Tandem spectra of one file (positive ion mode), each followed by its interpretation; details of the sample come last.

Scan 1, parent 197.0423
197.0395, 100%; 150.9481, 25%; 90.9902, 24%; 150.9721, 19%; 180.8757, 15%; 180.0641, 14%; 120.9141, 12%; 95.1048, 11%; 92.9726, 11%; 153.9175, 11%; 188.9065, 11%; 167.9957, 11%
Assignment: Likely inorganic or metal-containing ion.

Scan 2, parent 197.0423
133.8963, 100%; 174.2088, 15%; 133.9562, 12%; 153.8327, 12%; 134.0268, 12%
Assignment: Likely inorganic or metal-containing ion.

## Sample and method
Organism: Ginkgo biloba
Acquired on: 6520B Q-TOF LC/MS
Sample: run type: standard; material: 3,4,5-Trihydroxycyclohexene-1-carboxylic acid
Data set: MS/MS spectra of 48 purified compounds from Ginkgo Biloba
